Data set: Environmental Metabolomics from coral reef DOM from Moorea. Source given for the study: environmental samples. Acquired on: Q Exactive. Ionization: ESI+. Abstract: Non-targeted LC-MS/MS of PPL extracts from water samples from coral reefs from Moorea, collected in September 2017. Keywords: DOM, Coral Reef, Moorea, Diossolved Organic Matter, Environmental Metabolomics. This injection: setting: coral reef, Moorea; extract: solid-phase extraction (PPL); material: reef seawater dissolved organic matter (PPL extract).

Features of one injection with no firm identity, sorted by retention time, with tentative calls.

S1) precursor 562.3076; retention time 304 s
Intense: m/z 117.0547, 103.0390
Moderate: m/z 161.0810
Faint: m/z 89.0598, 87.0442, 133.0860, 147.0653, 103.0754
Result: Tentatively COC(=O)COCCOCCOCCOCCOCCOCCOCCOCCOCCOCC(=O)O (C23H44O14, [M+NH4]+). Likely class: Carboxylic acids and derivatives.
Ranked candidates for C23H44O14 [M+NH4]+: COC(=O)COCCOCCOCCOCCOCCOCCOCCOCCOCCOCC(=O)O, p=0.63; something else, p=0.37
Peak formulas, by exact mass: 161.0810 C7H13O4+; 147.0653 C6H11O4+; 133.0860 C6H13O3+; 117.0547 C5H9O3+; 103.0754 C5H11O2+; 103.0390 C4H7O3+; 89.0598 C4H9O2+; 87.0442 C4H7O2+

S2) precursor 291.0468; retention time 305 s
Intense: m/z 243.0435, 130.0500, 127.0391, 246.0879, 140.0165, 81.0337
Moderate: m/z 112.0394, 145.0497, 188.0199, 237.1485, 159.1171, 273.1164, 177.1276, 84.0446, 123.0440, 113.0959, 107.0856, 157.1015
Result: Precursor loses CH4S to 243.0435. Low-mass fragments fit 145.0497 C6H9O4+, 130.0500 C5H8NO3+, 127.0391 C6H7O3+, 123.0440 C7H7O2+, 107.0856 C8H11+, 84.0446 C4H6NO+, 81.0337 C5H5O+. Tentative formulas, best first: C10H15N2O4S2+ 0.32.

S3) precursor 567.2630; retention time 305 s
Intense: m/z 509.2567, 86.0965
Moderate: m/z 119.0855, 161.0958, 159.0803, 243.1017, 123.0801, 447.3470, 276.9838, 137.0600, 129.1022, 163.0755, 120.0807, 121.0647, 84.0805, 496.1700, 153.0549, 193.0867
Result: Low-mass fragments fit 161.0958 C11H13O+, 153.0549 C8H9O3+, 137.0600 C8H9O2+, 129.1022 C6H13N2O+, 123.0801 C8H11O+, 121.0647 C8H9O+, 120.0807 C8H10N+, 119.0855 C9H11+, 86.0965 C5H12N+, 84.0805 C5H10N+. Often a marker: 86.0965 (leucine or isoleucine immonium); isomers are possible.

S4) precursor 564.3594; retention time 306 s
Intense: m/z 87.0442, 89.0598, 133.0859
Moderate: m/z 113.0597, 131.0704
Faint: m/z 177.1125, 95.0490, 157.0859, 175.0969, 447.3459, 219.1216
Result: Likely dodecaethylene glycol, OCCOCCOCCOCCOCCOCCOCCOCCOCCOCCOCCOCCO (C24H50O13, [M+NH4]+). Likely class: Organooxygen compounds.
Ranked candidates for C24H50O13 [M+NH4]+: dodecaethylene glycol, OCCOCCOCCOCCOCCOCCOCCOCCOCCOCCOCCOCCO, p=0.86; something else, p=0.14
Peak formulas, by exact mass: 177.1125 C8H17O4+; 175.0969 C8H15O4+; 157.0859 C8H13O3+; 133.0859 C6H13O3+; 131.0704 C6H11O3+; 113.0597 C6H9O2+; 95.0490 C6H7O+; 89.0598 C4H9O2+; 87.0442 C4H7O2+

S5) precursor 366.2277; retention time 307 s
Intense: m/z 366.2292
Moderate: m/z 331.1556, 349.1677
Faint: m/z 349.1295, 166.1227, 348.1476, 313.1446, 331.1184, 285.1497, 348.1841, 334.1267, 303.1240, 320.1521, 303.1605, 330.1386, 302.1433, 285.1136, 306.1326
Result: Tentative composition C20H32NO5+. This spectrum alone may not be enough to confirm it.

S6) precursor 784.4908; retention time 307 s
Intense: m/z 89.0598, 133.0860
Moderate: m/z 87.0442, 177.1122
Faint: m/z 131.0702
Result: Likely HO-PEG17-OH, OCCOCCOCCOCCOCCOCCOCCOCCOCCOCCOCCOCCOCCOCCOCCOCCOCCO (C34H70O18, [M+NH4]+). Likely class: Organooxygen compounds.
Ranked candidates for C34H70O18 [M+NH4]+: HO-PEG17-OH, OCCOCCOCCOCCOCCOCCOCCOCCOCCOCCOCCOCCOCCOCCOCCOCCOCCO, p=0.87; something else, p=0.13
Peak formulas, by exact mass: 177.1122 C8H17O4+; 133.0860 C6H13O3+; 131.0702 C6H11O3+; 89.0598 C4H9O2+; 87.0442 C4H7O2+

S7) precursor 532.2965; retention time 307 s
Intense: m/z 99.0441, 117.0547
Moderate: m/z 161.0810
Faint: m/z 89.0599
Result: Tentatively O=C(O)CCOCCOCCOCCOCCOCCOCCOCCOCCOCCC(=O)O or a related isomer (C22H42O13, [M+NH4]+). Likely class: Carboxylic acids and derivatives.
Ranked candidates for C22H42O13 [M+NH4]+: O=C(O)CCOCCOCCOCCOCCOCCOCCOCCOCCOCCC(=O)O, p=0.38; O=C(CCOCCC(=O)OCCOCCOCCOCCO)OCCOCCOCCOCCO (in silico), p=0.05; something else, p=0.57
Peak formulas, by exact mass: 161.0810 C7H13O4+; 117.0547 C5H9O3+; 99.0441 C5H7O2+; 89.0599 C4H9O2+

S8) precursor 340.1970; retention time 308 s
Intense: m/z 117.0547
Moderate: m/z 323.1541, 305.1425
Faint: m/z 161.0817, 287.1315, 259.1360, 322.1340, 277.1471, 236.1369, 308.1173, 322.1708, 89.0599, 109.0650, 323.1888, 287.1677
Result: Tentative composition C14H30NO8+.
Peak formulas, by exact mass: 161.0817 C7H13O4+; 117.0547 C5H9O3+; 109.0650 C7H9O+; 89.0599 C4H9O2+

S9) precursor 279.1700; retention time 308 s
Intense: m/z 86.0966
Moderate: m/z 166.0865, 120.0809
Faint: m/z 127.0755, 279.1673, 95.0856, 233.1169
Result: Tentatively H-Leu-Phe-OH, CC(C)CC(N)C(=O)NC(Cc1ccccc1)C(=O)O or a related isomer (C15H22N2O3, [M+H]+).
Ranked candidates for C15H22N2O3 [M+H]+: H-Leu-Phe-OH, CC(C)CC(N)C(=O)NC(Cc1ccccc1)C(=O)O, p=0.13; H-Ile-Phe, CCC(C)C(N)C(=O)NC(Cc1ccccc1)C(=O)O, p=0.07; something else, p=0.80
Peak formulas, by exact mass: 279.1673 precursor; 233.1169 C14H17O3+ (loss of CH6N2); 166.0865 C9H12NO2+; 127.0755 C7H11O2+; 120.0809 C8H10N+; 95.0856 C7H11+; 86.0966 C5H12N+

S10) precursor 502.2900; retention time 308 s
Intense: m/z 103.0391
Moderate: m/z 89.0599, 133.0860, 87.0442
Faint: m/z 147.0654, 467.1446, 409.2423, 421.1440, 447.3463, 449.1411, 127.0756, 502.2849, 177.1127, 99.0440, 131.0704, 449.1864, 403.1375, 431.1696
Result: Low-mass fragments fit 147.0654 C6H11O4+, 133.0860 C6H13O3+, 131.0704 C6H11O3+, 127.0756 C7H11O2+, 103.0391 C4H7O3+, 99.0440 C5H7O2+, 89.0599 C4H9O2+, 87.0442 C4H7O2+. Often a marker: 133.0860 (polyethylene glycol unit), 89.0599 (polyethylene glycol unit); isomers are possible. Tentative formulas, best first: C23H46NNaO7P+ 0.11.

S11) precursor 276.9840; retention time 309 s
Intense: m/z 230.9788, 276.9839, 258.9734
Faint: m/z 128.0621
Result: Likely inorganic or metal-containing ion.

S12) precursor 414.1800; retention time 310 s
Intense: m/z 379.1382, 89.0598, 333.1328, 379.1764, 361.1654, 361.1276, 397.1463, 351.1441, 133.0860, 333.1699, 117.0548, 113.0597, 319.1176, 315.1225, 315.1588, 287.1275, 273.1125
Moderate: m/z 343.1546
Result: Likely metal adduct ion. This scan alone may not settle the call.

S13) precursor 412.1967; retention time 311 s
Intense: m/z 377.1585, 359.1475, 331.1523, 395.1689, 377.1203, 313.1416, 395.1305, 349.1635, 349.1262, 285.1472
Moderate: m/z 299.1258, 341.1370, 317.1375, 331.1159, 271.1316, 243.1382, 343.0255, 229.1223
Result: Composition C20H30NO8+; not identified further. This scan alone may not settle the call.

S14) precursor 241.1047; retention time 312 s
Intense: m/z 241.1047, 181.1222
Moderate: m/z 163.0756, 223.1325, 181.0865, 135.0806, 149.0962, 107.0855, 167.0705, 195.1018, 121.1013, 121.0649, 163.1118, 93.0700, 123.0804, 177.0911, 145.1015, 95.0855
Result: C10H18NaO5+; most likely C10H18O5 as [M+Na]+. No structure assigned.
Peak formulas, by exact mass: 241.1047 precursor; 181.0865 C10H13O3+ (loss of H5NaO2); 167.0705 C9H11O3+ (loss of CH7NaO2); 163.0756 C10H11O2+ (loss of H7NaO3); 149.0962 C10H13O+ (loss of H5NaO4); 135.0806 C9H11O+; 123.0804 C8H11O+; 121.1013 C9H13+; 121.0649 C8H9O+; 107.0855 C8H11+; 95.0855 C7H11+; 93.0700 C7H9+

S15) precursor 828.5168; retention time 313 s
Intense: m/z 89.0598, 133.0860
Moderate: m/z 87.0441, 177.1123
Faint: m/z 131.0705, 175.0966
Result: Likely OCCOCCOCCOCCOCCOCCOCCOCCOCCOCCOCCOCCOCCOCCOCCOCCOCCOCCO (C36H74O19, [M+NH4]+).
Ranked candidates for C36H74O19 [M+NH4]+: OCCOCCOCCOCCOCCOCCOCCOCCOCCOCCOCCOCCOCCOCCOCCOCCOCCOCCO, p=0.70; something else, p=0.30
Peak formulas, by exact mass: 177.1123 C8H17O4+; 175.0966 C8H15O4+; 133.0860 C6H13O3+; 131.0705 C6H11O3+; 89.0598 C4H9O2+; 87.0441 C4H7O2+

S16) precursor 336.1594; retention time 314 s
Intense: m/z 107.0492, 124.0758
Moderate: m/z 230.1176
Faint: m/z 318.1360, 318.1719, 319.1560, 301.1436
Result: Tentatively 2-[[bis[(2-hydroxyphenyl)methyl]amino]methyl]phenol, Oc1ccccc1CN(Cc1ccccc1O)Cc1ccccc1O or a related isomer (C21H21NO3, [M+H]+).
Ranked candidates for C21H21NO3 [M+H]+: 2-[[bis[(2-hydroxyphenyl)methyl]amino]methyl]phenol, Oc1ccccc1CN(Cc1ccccc1O)Cc1ccccc1O, p=0.28; something else, p=0.72
Peak formulas, by exact mass: 230.1176 C14H16NO2+; 124.0758 C7H10NO+; 107.0492 C7H7O+

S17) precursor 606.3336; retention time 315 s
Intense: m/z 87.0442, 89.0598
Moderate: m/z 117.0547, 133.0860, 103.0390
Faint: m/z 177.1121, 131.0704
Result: Tentatively COC(=O)COCCOCCOCCOCCOCCOCCOCCOCCOCCOCCOCC(=O)O (C25H48O15, [M+NH4]+). Likely class: Carboxylic acids and derivatives. This scan alone may not settle the call.
Ranked candidates for C25H48O15 [M+NH4]+: COC(=O)COCCOCCOCCOCCOCCOCCOCCOCCOCCOCCOCC(=O)O, p=0.63; something else, p=0.37
Peak formulas, by exact mass: 177.1121 C8H17O4+; 133.0860 C6H13O3+; 131.0704 C6H11O3+; 117.0547 C5H9O3+; 103.0390 C4H7O3+; 89.0598 C4H9O2+; 87.0442 C4H7O2+

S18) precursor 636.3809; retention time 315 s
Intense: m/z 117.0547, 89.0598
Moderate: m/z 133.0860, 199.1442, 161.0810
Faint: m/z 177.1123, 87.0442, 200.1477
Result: Likely COC(=O)COCCOCCOCCOCCOCCOCCOCCOCCOCCOCCOCCOCCO (C27H54O15, [M+NH4]+).
Ranked candidates for C27H54O15 [M+NH4]+: COC(=O)COCCOCCOCCOCCOCCOCCOCCOCCOCCOCCOCCOCCO, p=0.73; O=C(O)CCOCCOCCOCCOCCOCCOCCOCCOCCOCCOCCOCCOCCO, p=0.06; something else, p=0.21
Peak formulas, by exact mass: 177.1123 C8H17O4+; 161.0810 C7H13O4+; 133.0860 C6H13O3+; 117.0547 C5H9O3+; 89.0598 C4H9O2+; 87.0442 C4H7O2+

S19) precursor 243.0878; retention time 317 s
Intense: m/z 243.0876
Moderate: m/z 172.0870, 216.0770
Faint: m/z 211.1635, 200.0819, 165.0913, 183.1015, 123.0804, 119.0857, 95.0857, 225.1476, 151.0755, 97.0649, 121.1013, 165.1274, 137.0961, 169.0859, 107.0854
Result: [M+H]+ of C12H10N4O2; probably lumichrome, Cc1cc2nc3[nH]c(=O)[nH]c(=O)c3nc2cc1C or a near isomer. Likely class: Pteridines and derivatives.
Ranked candidates for C12H10N4O2 [M+H]+: lumichrome, Cc1cc2nc3[nH]c(=O)[nH]c(=O)c3nc2cc1C, p=0.36; 8,9-dimethyl-1H-pyrimido[5,4-c]cinnoline-2,4-dione, Cc1cc2nnc3c(=O)[nH]c(=O)[nH]c3c2cc1C, p=0.07; something else, p=0.57
Peak formulas, by exact mass: 243.0876 precursor; 216.0770 C11H10N3O2+ (loss of HCN); 200.0819 C11H10N3O+ (loss of HNCO); 172.0870 C10H10N3+ (loss of C2HNO2); 119.0857 C9H11+

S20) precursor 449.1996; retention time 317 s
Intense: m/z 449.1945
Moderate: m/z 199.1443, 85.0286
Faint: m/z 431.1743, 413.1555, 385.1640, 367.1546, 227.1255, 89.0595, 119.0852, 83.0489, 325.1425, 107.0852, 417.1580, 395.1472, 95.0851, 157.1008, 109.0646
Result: Low-mass fragments fit 157.1008 C12H13+, 119.0852 C9H11+, 109.0646 C7H9O+, 107.0852 C8H11+, 95.0851 C7H11+, 89.0595 C4H9O2+, 85.0286 C4H5O2+, 83.0489 C5H7O+. Often a marker: 89.0595 (polyethylene glycol unit); isomers are possible.

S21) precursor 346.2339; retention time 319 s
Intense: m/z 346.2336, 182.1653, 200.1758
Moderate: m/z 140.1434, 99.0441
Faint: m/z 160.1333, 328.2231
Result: C16H32N3O5+; most likely C16H31N3O5 as [M+H]+. No structure assigned. This scan alone may not settle the call.
Peak formulas, by exact mass: 346.2336 precursor; 328.2231 C16H30N3O4+ (loss of H2O); 200.1758 C10H22N3O+; 182.1653 C10H20N3+; 160.1333 C8H18NO2+; 140.1434 C9H18N+; 99.0441 C5H7O2+

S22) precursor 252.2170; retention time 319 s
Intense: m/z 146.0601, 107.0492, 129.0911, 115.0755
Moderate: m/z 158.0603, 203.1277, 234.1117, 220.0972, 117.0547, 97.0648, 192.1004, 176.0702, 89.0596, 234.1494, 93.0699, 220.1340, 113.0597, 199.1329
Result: Composition C12H30NO4+; not identified further. This scan alone may not settle the call.

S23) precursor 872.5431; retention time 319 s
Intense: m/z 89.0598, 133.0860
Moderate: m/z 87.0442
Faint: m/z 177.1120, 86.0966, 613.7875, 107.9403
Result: Likely OCCOCCOCCOCCOCCOCCOCCOCCOCCOCCOCCOCCOCCOCCOCCOCCOCCOCCOCCO (C38H78O20, [M+NH4]+). Likely class: Organooxygen compounds.
Ranked candidates for C38H78O20 [M+NH4]+: OCCOCCOCCOCCOCCOCCOCCOCCOCCOCCOCCOCCOCCOCCOCCOCCOCCOCCOCCO, p=0.72; something else, p=0.28
Peak formulas, by exact mass: 177.1120 C8H17O4+; 133.0860 C6H13O3+; 89.0598 C4H9O2+; 87.0442 C4H7O2+

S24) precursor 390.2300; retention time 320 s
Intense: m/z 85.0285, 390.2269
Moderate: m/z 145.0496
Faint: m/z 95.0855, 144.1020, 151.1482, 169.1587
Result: Tentative composition C22H32NO5+.
Peak formulas, by exact mass: 390.2269 precursor; 169.1587 C11H21O+; 151.1482 C11H19+; 145.0496 C6H9O4+; 144.1020 C7H14NO2+; 95.0855 C7H11+; 85.0285 C4H5O2+

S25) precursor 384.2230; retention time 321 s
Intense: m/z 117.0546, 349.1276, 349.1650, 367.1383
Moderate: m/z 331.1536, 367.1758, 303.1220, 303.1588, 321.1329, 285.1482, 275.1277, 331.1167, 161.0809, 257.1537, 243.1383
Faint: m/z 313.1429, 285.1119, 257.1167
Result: C16H34NO9+; most likely C16H30O9 as [M+NH4]+. No structure assigned. Some main peaks are unassigned, so the spectrum may be mixed.
